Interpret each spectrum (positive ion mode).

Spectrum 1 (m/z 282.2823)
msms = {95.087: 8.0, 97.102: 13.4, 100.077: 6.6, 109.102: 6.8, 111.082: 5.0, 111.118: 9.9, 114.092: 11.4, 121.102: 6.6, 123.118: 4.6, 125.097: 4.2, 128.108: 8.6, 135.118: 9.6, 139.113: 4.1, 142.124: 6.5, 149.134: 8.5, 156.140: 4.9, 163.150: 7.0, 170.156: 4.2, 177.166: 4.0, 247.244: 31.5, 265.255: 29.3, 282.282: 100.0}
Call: Tentatively the lipid FA 18:1 amide (C18H35NO, [M+H]+). It comes off at 59.8 min.
Annotated peaks: m/z 282.282 C18H36NO+ precursor | m/z 265.255 C18H33O+ (NH3 lost) | m/z 247.244 C18H31+ (H2O + NH3 lost) | m/z 170.156 C10H20NO+ (C8H16 lost) | m/z 156.140 C9H18NO+ (C9H18 lost) | m/z 149.134 C11H17+ (C7H19NO lost) | m/z 142.124 C8H16NO+ (C10H20 lost) | m/z 139.113 C9H15O+ (C9H21N lost) | m/z 135.118 C10H15+ (C8H21NO lost) | m/z 128.108 C7H14NO+ (C11H22 lost) | m/z 125.097 C8H13O+ (C10H23N lost) | m/z 123.118 C9H15+ (C9H21NO lost) | m/z 121.102 C9H13+ (C9H23NO lost) | m/z 114.092 C6H12NO+ (C12H24 lost) | m/z 111.118 C8H15+ (C10H21NO lost) | m/z 111.082 C7H11O+ (C11H25N lost) | m/z 109.102 C8H13+ (C10H23NO lost) | m/z 100.077 C5H10NO+ (C13H26 lost) | m/z 97.102 C7H13+ (C11H23NO lost) | m/z 95.087 C7H11+ (C11H25NO lost)

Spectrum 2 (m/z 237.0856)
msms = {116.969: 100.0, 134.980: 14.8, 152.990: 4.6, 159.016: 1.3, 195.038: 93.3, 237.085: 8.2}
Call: Probably not a sample metabolite as such: calcium adduct ion, CaC8H21O3S+. It comes off at 59.8 min.

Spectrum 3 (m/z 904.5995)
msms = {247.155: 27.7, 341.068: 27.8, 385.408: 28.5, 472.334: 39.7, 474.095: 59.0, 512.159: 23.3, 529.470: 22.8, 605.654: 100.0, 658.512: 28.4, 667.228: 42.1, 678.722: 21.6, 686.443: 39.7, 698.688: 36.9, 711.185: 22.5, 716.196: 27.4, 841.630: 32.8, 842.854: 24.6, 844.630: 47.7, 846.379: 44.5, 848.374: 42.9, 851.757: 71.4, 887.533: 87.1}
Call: Tentative composition C47H87NO13P+. It comes off at 59.9 min.

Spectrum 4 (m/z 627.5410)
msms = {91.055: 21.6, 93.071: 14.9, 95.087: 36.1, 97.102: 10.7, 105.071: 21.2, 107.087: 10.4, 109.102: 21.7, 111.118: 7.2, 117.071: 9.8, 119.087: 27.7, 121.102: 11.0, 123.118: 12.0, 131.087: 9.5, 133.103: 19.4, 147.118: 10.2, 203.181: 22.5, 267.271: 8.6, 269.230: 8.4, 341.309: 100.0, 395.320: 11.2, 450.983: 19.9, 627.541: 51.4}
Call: Tentative composition C41H71O4+. It comes off at 60.0 min.
Annotated peaks: m/z 627.541 C41H71O4+ precursor | m/z 395.320 C24H43O4+ | m/z 341.309 C21H41O3+ | m/z 269.230 C20H29+ | m/z 267.271 C18H35O+ | m/z 203.181 C15H23+ | m/z 147.118 C11H15+ | m/z 133.103 C10H13+ | m/z 131.087 C10H11+ | m/z 123.118 C9H15+ | m/z 121.102 C9H13+ | m/z 119.087 C9H11+ | m/z 117.071 C9H9+ | m/z 111.118 C8H15+ | m/z 109.102 C8H13+ | m/z 107.087 C8H11+ | m/z 105.071 C8H9+ | m/z 97.102 C7H13+ | m/z 95.087 C7H11+ | m/z 93.071 C7H9+ | m/z 91.055 C7H7+

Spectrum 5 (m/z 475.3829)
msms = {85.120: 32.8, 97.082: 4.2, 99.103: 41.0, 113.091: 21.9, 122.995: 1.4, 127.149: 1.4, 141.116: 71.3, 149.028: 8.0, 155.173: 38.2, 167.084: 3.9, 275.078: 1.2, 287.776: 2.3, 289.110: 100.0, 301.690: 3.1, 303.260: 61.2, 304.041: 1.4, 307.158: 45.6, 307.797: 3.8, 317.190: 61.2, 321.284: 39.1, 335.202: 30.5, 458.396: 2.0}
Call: Tentative composition C30H51O4+. This scan alone may not settle the call. Some main peaks are unassigned, so the spectrum may be mixed. It comes off at 60.0 min.

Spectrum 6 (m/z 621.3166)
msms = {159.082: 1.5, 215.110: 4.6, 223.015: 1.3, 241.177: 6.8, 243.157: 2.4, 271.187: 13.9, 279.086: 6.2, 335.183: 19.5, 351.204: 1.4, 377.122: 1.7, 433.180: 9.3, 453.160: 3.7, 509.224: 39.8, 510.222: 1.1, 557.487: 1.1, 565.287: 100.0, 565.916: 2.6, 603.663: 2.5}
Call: Composition C33H51O7P2+; not identified further. This scan alone may not settle the call. It comes off at 60.1 min.

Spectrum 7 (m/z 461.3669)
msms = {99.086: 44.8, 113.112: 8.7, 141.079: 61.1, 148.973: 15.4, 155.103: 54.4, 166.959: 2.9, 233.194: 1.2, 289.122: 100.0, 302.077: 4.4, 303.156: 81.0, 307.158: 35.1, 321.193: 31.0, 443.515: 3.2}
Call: Tentative composition C29H49O4+. This scan alone may not settle the call. Some main peaks are unassigned, so the spectrum may be mixed. It comes off at 60.2 min.

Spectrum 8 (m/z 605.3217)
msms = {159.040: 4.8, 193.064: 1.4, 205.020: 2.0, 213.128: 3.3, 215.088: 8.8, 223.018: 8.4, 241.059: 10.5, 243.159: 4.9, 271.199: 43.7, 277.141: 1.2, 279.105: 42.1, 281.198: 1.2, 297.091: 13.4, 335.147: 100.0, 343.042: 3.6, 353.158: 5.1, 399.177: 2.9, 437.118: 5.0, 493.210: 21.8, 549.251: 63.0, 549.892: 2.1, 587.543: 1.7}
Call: Composition C33H51O6P2+; not identified further. This scan alone may not settle the call. It comes off at 60.3 min.

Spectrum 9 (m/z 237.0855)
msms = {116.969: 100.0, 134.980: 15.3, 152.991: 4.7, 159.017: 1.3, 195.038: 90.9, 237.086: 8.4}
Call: Probably not a sample metabolite as such: calcium adduct ion, CaC8H21O3S+. It comes off at 60.9 min.

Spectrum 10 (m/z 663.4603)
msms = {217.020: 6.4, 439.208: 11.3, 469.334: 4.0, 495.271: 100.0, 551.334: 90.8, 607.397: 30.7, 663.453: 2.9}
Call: Likely Tris(2,4-di-tert-butylphenyl)phosphate, CC(C)(C)c1ccc(OP(=O)(Oc2ccc(C(C)(C)C)cc2C(C)(C)C)Oc2ccc(C(C)(C)C)cc2C(C)(C)C)c(C(C)(C)C)c1 (C42H63O4P, [M+H]+). Class: Organic phosphoric acids and derivatives. It comes off at 60.9 min.
Annotated peaks: m/z 663.453 C42H64O4P+ precursor | m/z 607.397 C38H56O4P+ (C4H8 lost) | m/z 551.334 C34H48O4P+ (C8H16 lost) | m/z 495.271 C30H40O4P+ (C12H24 lost) | m/z 439.208 C26H32O4P+
Possible structures for C42H63O4P [M+H]+ (probability): Tris(2,4-di-tert-butylphenyl)phosphate, CC(C)(C)c1ccc(OP(=O)(Oc2ccc(C(C)(C)C)cc2C(C)(C)C)Oc2ccc(C(C)(C)C)cc2C(C)(C)C)c(C(C)(C)C)c1, p=0.80 | tris(3,5-ditert-butylphenyl) phosphate, CC(C)(C)c1cc(OP(=O)(Oc2cc(C(C)(C)C)cc(C(C)(C)C)c2)Oc2cc(C(C)(C)C)cc(C(C)(C)C)c2)cc(C(C)(C)C)c1, p=0.04 | something else, p=0.16

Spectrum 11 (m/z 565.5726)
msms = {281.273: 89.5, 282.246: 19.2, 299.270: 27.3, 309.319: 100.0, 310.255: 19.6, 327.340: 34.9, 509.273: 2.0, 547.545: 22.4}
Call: Tentative composition C36H73N2O2+. It comes off at 61.0 min.

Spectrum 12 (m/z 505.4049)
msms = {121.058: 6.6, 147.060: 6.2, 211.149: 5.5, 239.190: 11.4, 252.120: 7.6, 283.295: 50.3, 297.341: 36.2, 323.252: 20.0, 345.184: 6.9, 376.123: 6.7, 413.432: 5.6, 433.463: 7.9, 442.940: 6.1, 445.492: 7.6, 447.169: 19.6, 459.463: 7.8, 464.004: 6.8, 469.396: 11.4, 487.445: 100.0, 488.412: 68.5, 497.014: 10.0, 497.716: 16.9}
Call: Tentative composition C30H53N2O4+. This scan alone may not settle the call. It comes off at 61.0 min.

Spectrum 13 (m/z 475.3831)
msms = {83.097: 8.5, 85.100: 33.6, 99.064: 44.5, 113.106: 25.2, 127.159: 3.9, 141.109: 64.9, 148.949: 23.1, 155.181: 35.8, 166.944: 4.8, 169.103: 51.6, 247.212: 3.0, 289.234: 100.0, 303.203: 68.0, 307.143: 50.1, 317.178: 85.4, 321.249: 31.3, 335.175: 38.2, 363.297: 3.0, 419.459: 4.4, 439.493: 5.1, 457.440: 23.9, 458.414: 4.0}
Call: Tentative composition C30H51O4+. This scan alone may not settle the call. Some main peaks are unassigned, so the spectrum may be mixed. It comes off at 61.2 min.

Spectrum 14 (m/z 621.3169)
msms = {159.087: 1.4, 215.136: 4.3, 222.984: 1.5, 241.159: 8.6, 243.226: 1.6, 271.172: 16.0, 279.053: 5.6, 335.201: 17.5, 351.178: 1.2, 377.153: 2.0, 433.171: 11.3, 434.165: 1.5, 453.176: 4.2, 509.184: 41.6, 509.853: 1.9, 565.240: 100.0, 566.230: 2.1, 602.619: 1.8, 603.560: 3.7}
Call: Composition C33H51O7P2+; not identified further. This scan alone may not settle the call. It comes off at 61.2 min.

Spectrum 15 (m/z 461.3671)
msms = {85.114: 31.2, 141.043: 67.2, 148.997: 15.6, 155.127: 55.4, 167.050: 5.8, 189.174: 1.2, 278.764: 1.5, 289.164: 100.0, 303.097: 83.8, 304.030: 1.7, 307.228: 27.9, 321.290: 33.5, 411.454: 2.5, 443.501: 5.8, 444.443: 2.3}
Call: Tentative composition C29H49O4+. This scan alone may not settle the call. Some main peaks are unassigned, so the spectrum may be mixed. It comes off at 61.3 min.

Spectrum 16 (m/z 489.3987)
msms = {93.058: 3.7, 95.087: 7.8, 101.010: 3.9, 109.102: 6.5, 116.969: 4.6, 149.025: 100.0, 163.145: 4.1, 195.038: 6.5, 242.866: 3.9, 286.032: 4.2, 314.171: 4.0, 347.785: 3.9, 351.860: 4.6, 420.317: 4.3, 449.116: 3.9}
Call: Composition C31H53O4+; not identified further. This scan alone may not settle the call. It comes off at 61.9 min.
Annotated peaks: m/z 149.025 C8H5O3+ | m/z 109.102 C8H13+ | m/z 95.087 C7H11+

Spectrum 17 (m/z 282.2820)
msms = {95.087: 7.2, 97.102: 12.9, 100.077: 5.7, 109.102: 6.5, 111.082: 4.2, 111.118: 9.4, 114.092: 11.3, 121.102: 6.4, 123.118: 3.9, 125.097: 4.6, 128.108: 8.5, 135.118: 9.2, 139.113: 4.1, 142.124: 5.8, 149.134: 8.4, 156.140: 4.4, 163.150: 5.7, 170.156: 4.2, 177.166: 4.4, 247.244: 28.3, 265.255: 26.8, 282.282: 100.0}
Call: Tentatively the lipid FA 18:1 amide (C18H35NO, [M+H]+). It comes off at 61.9 min.
Annotated peaks: m/z 282.282 C18H36NO+ precursor | m/z 265.255 C18H33O+ (NH3 lost) | m/z 247.244 C18H31+ (H2O + NH3 lost) | m/z 170.156 C10H20NO+ (C8H16 lost) | m/z 156.140 C9H18NO+ (C9H18 lost) | m/z 149.134 C11H17+ (C7H19NO lost) | m/z 142.124 C8H16NO+ (C10H20 lost) | m/z 139.113 C9H15O+ (C9H21N lost) | m/z 135.118 C10H15+ (C8H21NO lost) | m/z 128.108 C7H14NO+ (C11H22 lost) | m/z 125.097 C8H13O+ (C10H23N lost) | m/z 123.118 C9H15+ (C9H21NO lost) | m/z 121.102 C9H13+ (C9H23NO lost) | m/z 114.092 C6H12NO+ (C12H24 lost) | m/z 111.118 C8H15+ (C10H21NO lost) | m/z 111.082 C7H11O+ (C11H25N lost) | m/z 109.102 C8H13+ (C10H23NO lost) | m/z 100.077 C5H10NO+ (C13H26 lost) | m/z 97.102 C7H13+ (C11H23NO lost) | m/z 95.087 C7H11+ (C11H25NO lost)

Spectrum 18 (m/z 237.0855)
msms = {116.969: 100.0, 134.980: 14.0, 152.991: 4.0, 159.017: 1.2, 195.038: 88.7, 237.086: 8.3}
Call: Probably not a sample metabolite as such: calcium adduct ion, CaC8H21O3S+. It comes off at 61.9 min.

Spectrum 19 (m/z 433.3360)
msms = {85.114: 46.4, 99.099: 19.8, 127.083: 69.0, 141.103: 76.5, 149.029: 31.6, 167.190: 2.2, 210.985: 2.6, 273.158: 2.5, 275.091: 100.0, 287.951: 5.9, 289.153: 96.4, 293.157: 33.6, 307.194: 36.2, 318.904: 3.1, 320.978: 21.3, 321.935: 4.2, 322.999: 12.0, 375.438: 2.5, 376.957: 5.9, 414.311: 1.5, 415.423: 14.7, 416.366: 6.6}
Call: Tentative composition C27H45O4+. This scan alone may not settle the call. Some main peaks are unassigned, so the spectrum may be mixed. It comes off at 62.1 min.

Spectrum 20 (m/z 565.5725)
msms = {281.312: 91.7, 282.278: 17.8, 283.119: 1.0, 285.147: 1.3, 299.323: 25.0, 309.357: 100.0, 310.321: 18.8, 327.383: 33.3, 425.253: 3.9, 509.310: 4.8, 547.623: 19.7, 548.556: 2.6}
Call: Composition C36H73N2O2+; not identified further. This scan alone may not settle the call. Some main peaks are unassigned, so the spectrum may be mixed. It comes off at 62.1 min.

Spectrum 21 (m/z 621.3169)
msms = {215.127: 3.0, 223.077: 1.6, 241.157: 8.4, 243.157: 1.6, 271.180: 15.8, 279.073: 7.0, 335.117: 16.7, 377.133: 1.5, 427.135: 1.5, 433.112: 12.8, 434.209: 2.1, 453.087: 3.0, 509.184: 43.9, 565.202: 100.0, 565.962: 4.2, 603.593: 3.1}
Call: Composition C33H51O7P2+; not identified further. This scan alone may not settle the call. Some main peaks are unassigned, so the spectrum may be mixed. It comes off at 62.2 min.

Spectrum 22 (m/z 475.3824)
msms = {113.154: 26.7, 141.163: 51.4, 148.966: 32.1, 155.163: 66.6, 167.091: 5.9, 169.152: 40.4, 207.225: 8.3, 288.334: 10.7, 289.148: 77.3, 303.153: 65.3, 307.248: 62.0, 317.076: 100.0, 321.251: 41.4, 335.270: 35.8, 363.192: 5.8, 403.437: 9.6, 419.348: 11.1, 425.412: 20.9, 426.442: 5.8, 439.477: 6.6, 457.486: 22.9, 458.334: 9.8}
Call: Tentative composition C30H51O4+. This scan alone may not settle the call. Some main peaks are unassigned, so the spectrum may be mixed. It comes off at 62.2 min.

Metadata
Organism or sample type: Mus musculus
Mass spectrometer: LTQ Orbitrap Velos
Preparation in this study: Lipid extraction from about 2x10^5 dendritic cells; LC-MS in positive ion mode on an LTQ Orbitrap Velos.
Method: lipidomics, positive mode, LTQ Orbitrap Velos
Treatment: West Nile virus wild type (WNV-NY)
Material: dendritic cells
Time: 4 h
Data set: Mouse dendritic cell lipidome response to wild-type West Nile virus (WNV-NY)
